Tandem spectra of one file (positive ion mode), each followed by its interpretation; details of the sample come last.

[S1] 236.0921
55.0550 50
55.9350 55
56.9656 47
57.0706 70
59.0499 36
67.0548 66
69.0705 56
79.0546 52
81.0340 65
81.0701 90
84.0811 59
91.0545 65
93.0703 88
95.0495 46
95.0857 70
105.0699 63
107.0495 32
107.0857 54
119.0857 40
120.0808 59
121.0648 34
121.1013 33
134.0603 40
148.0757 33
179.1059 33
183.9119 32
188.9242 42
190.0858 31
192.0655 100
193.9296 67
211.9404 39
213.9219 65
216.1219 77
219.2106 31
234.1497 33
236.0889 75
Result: Losses from the precursor: C5H7NO3 to 107.0495. Candidate ion formulas, none certain: C12H14NO4+ 0.83. If right, neutral C12H13NO4, [M+H]+. If C12H14NO4+: fragments: 192.0655 C10H10NO3+, 190.0858 C11H12NO2+, 148.0757 C9H10NO+, 134.0603 C8H8NO+, 121.1013 C9H13+, 121.0648 C8H9O+, 120.0808 C8H10N+, 119.0857 C9H11+, 107.0857 C8H11+, 107.0495 C7H7O+, 105.0699 C8H9+, 95.0857 C7H11+, 95.0495 C6H7O+, 93.0703 C7H9+, 91.0545 C7H7+, 84.0811 C5H10N+, 81.0701 C6H9+, 81.0340 C5H5O+, 79.0546 C6H7+, 69.0705 C5H9+, 67.0548 C5H7+, 59.0499 C3H7O+, 57.0706 C4H9+, 55.0550 C4H7+. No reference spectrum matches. Retention time: 2.3 min.

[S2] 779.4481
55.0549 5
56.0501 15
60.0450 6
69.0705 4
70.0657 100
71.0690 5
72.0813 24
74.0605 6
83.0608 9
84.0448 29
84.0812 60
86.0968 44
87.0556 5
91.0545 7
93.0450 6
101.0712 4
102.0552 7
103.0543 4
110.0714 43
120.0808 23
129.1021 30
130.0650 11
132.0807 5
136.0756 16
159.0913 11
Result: By mass alone: 136.0756 C8H10NO+, 130.0650 C9H8N+, 129.1021 C6H13N2O+, 120.0808 C8H10N+, 110.0714 C5H8N3+, 102.0552 C4H8NO2+, 93.0450 C5H5N2+, 91.0545 C7H7+, 86.0968 C5H12N+, 84.0812 C5H10N+, 84.0448 C4H6NO+, 83.0608 C4H7N2+, 74.0605 C3H8NO+, 72.0813 C4H10N+, 70.0657 C4H8N+, 60.0450 C2H6NO+, 56.0501 C3H6N+, 55.0549 C4H7+. Formula: undetermined. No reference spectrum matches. Retention time: 2.5 min.

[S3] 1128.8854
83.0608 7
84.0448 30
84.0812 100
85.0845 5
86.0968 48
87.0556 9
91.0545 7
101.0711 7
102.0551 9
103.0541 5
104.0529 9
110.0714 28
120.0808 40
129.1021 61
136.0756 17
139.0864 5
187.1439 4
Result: By mass alone: 136.0756 C8H10NO+, 129.1021 C6H13N2O+, 120.0808 C8H10N+, 110.0714 C5H8N3+, 102.0551 C4H8NO2+, 101.0711 C4H9N2O+, 91.0545 C7H7+, 87.0556 C3H7N2O+, 86.0968 C5H12N+, 84.0812 C5H10N+, 84.0448 C4H6NO+, 83.0608 C4H7N2+. Formula: undetermined. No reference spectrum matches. Retention time: 2.4 min.

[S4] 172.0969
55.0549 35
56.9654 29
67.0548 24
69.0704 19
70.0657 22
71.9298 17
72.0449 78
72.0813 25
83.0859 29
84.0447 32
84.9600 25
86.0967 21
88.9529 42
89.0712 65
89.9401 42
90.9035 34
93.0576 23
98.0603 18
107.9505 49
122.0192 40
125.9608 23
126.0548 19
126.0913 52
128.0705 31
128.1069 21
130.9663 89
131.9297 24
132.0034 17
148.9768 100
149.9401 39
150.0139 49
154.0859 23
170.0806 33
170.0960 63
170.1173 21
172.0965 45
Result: Tentative composition C8H14NO3+. Retention time: 0.9 min.

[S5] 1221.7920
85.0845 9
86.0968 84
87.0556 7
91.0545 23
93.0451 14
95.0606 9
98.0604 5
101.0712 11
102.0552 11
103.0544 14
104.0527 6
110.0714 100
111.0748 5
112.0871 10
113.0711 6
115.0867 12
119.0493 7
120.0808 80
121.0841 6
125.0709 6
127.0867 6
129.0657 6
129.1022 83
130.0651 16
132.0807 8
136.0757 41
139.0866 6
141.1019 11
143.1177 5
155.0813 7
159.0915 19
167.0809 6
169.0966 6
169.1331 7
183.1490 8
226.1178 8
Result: By mass alone: 159.0915 C10H11N2+, 139.0866 C7H11N2O+, 136.0757 C8H10NO+, 132.0807 C9H10N+, 130.0651 C9H8N+, 129.1022 C6H13N2O+, 129.0657 C5H9N2O2+, 127.0867 C6H11N2O+, 125.0709 C6H9N2O+, 120.0808 C8H10N+, 115.0867 C5H11N2O+, 113.0711 C5H9N2O+, 112.0871 C5H10N3+, 110.0714 C5H8N3+, 103.0544 C8H7+, 102.0552 C4H8NO2+, 101.0712 C4H9N2O+, 98.0604 C5H8NO+, 95.0606 C5H7N2+, 93.0451 C5H5N2+, 91.0545 C7H7+, 87.0556 C3H7N2O+, 86.0968 C5H12N+. Formula: undetermined. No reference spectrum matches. Retention time: 2.5 min.

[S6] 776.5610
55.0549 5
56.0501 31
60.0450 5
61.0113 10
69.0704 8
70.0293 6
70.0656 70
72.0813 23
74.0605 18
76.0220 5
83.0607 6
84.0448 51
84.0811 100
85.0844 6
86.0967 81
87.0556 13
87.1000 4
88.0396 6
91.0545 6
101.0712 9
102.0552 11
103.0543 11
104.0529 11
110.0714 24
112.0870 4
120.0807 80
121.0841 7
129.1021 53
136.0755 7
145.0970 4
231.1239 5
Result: By mass alone: 120.0807 C8H10N+, 110.0714 C5H8N3+, 103.0543 C8H7+, 102.0552 C4H8NO2+, 101.0712 C4H9N2O+, 91.0545 C7H7+, 88.0396 C3H6NO2+, 87.0556 C3H7N2O+, 86.0967 C5H12N+, 84.0811 C5H10N+, 84.0448 C4H6NO+, 83.0607 C4H7N2+, 74.0605 C3H8NO+, 72.0813 C4H10N+, 70.0656 C4H8N+, 70.0293 C3H4NO+, 69.0704 C5H9+, 60.0450 C2H6NO+, 56.0501 C3H6N+. Formula: undetermined. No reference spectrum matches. Retention time: 2.4 min.

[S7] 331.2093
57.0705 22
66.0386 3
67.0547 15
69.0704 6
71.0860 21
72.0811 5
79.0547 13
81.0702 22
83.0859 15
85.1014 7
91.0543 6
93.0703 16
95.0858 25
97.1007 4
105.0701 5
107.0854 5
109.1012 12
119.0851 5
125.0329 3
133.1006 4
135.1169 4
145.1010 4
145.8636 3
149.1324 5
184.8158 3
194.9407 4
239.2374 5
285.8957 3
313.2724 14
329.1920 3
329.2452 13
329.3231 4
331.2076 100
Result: By mass alone: 149.1324 C11H17+, 145.1010 C11H13+, 135.1169 C10H15+, 119.0851 C9H11+, 109.1012 C8H13+, 107.0854 C8H11+, 105.0701 C8H9+, 97.1007 C7H13+, 95.0858 C7H11+, 93.0703 C7H9+, 91.0543 C7H7+, 85.1014 C6H13+, 83.0859 C6H11+, 81.0702 C6H9+, 79.0547 C6H7+, 72.0811 C4H10N+, 71.0860 C5H11+, 69.0704 C5H9+, 67.0547 C5H7+, 57.0705 C4H9+. Formula: undetermined. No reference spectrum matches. Retention time: 2.5 min.

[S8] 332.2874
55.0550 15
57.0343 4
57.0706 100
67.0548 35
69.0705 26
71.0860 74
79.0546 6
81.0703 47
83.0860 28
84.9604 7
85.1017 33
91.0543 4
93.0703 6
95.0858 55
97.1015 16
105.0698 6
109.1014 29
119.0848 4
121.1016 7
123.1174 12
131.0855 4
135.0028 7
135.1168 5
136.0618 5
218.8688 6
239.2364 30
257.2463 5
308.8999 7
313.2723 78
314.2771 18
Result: A weak lead: MG 16:0, C19H38O4, [M+H]+. The selected precursor is its M+1 isotope peak. Estimated probability 0.52. Retention time: 1.9 min.

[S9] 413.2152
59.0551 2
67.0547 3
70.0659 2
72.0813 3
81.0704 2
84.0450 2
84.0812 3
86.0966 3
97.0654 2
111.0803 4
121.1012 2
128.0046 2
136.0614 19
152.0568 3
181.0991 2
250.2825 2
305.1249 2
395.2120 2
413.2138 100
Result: By mass alone: 121.1012 C9H13+, 97.0654 C6H9O+, 86.0966 C5H12N+, 84.0812 C5H10N+, 84.0450 C4H6NO+, 81.0704 C6H9+, 72.0813 C4H10N+, 70.0659 C4H8N+, 67.0547 C5H7+. Formula: undetermined. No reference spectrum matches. Retention time: 2.4 min.

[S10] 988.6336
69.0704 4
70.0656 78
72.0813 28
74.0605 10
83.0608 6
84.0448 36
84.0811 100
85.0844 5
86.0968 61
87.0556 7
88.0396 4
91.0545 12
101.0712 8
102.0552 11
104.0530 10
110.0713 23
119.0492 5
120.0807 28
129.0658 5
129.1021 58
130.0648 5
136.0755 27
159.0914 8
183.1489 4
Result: By mass alone: 159.0914 C10H11N2+, 130.0648 C9H8N+, 120.0807 C8H10N+, 110.0713 C5H8N3+, 102.0552 C4H8NO2+, 101.0712 C4H9N2O+, 91.0545 C7H7+, 87.0556 C3H7N2O+, 86.0968 C5H12N+, 84.0811 C5H10N+, 84.0448 C4H6NO+, 83.0608 C4H7N2+, 74.0605 C3H8NO+, 72.0813 C4H10N+, 70.0656 C4H8N+. Formula: undetermined. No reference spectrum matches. Retention time: 2.4 min.

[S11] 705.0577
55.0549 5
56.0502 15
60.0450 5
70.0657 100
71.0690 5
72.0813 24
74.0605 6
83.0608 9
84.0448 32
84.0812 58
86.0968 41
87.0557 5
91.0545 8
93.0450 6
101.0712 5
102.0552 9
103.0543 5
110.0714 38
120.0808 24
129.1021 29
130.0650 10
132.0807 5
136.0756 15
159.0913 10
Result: By mass alone: 136.0756 C8H10NO+, 130.0650 C9H8N+, 129.1021 C6H13N2O+, 120.0808 C8H10N+, 110.0714 C5H8N3+, 102.0552 C4H8NO2+, 93.0450 C5H5N2+, 91.0545 C7H7+, 86.0968 C5H12N+, 84.0812 C5H10N+, 84.0448 C4H6NO+, 83.0608 C4H7N2+, 74.0605 C3H8NO+, 72.0813 C4H10N+, 70.0657 C4H8N+, 60.0450 C2H6NO+, 56.0502 C3H6N+, 55.0549 C4H7+. Formula: undetermined. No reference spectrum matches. Retention time: 2.5 min.

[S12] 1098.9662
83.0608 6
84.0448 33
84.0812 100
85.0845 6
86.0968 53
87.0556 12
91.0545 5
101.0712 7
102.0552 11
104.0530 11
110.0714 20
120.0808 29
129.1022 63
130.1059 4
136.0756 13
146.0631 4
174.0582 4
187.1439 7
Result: By mass alone: 136.0756 C8H10NO+, 129.1022 C6H13N2O+, 120.0808 C8H10N+, 110.0714 C5H8N3+, 102.0552 C4H8NO2+, 101.0712 C4H9N2O+, 91.0545 C7H7+, 87.0556 C3H7N2O+, 86.0968 C5H12N+, 84.0812 C5H10N+, 84.0448 C4H6NO+, 83.0608 C4H7N2+. Formula: undetermined. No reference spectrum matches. Retention time: 2.4 min.

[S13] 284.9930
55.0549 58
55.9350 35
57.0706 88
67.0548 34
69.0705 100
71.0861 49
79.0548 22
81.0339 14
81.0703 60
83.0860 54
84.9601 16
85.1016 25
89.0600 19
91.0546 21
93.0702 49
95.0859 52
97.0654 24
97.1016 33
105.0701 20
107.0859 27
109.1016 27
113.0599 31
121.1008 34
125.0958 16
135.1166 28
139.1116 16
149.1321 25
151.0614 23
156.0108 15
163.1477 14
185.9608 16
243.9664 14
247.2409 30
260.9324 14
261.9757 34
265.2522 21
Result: By mass alone: 83.0860 C6H11+, 81.0703 C6H9+, 81.0339 C5H5O+, 79.0548 C6H7+, 71.0861 C5H11+, 69.0705 C5H9+, 67.0548 C5H7+, 57.0706 C4H9+, 55.0549 C4H7+. Formula: undetermined. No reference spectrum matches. Retention time: 0.6 min.

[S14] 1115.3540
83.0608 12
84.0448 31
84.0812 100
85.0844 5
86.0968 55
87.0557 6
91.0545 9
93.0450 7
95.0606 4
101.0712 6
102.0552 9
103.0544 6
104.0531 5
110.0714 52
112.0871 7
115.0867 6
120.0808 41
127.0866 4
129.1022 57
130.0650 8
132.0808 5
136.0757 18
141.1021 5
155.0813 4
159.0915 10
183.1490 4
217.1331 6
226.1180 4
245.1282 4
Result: By mass alone: 159.0915 C10H11N2+, 136.0757 C8H10NO+, 130.0650 C9H8N+, 129.1022 C6H13N2O+, 120.0808 C8H10N+, 115.0867 C5H11N2O+, 112.0871 C5H10N3+, 110.0714 C5H8N3+, 103.0544 C8H7+, 102.0552 C4H8NO2+, 101.0712 C4H9N2O+, 93.0450 C5H5N2+, 91.0545 C7H7+, 87.0557 C3H7N2O+, 86.0968 C5H12N+, 84.0812 C5H10N+, 84.0448 C4H6NO+, 83.0608 C4H7N2+. Formula: undetermined. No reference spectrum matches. Retention time: 2.5 min.

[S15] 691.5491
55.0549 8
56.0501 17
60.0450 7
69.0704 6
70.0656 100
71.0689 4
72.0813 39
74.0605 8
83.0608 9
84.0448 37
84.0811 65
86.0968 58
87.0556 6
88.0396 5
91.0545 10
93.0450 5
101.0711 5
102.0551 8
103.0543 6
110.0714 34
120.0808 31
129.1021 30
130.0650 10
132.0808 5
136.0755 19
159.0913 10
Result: By mass alone: 132.0808 C9H10N+, 130.0650 C9H8N+, 120.0808 C8H10N+, 110.0714 C5H8N3+, 103.0543 C8H7+, 102.0551 C4H8NO2+, 101.0711 C4H9N2O+, 91.0545 C7H7+, 88.0396 C3H6NO2+, 87.0556 C3H7N2O+, 86.0968 C5H12N+, 84.0811 C5H10N+, 84.0448 C4H6NO+, 83.0608 C4H7N2+, 74.0605 C3H8NO+, 72.0813 C4H10N+, 70.0656 C4H8N+, 69.0704 C5H9+, 60.0450 C2H6NO+, 56.0501 C3H6N+, 55.0549 C4H7+. Formula: undetermined. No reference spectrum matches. Retention time: 2.5 min.

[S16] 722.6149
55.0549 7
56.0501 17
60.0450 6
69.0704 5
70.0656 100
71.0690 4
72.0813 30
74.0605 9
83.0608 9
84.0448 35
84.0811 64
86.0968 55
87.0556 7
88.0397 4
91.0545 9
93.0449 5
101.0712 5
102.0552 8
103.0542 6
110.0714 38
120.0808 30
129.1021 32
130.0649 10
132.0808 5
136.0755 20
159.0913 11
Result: By mass alone: 132.0808 C9H10N+, 130.0649 C9H8N+, 120.0808 C8H10N+, 110.0714 C5H8N3+, 103.0542 C8H7+, 102.0552 C4H8NO2+, 101.0712 C4H9N2O+, 93.0449 C5H5N2+, 91.0545 C7H7+, 87.0556 C3H7N2O+, 86.0968 C5H12N+, 84.0811 C5H10N+, 84.0448 C4H6NO+, 83.0608 C4H7N2+, 74.0605 C3H8NO+, 72.0813 C4H10N+, 70.0656 C4H8N+, 69.0704 C5H9+, 60.0450 C2H6NO+, 56.0501 C3H6N+, 55.0549 C4H7+. Candidate ion formulas, none certain: C39H85N3O6P+ 0.15. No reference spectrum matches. Retention time: 2.5 min.

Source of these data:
Mass spectrometer: Q Exactive Plus
Method: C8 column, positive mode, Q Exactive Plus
Run type: blank
Study: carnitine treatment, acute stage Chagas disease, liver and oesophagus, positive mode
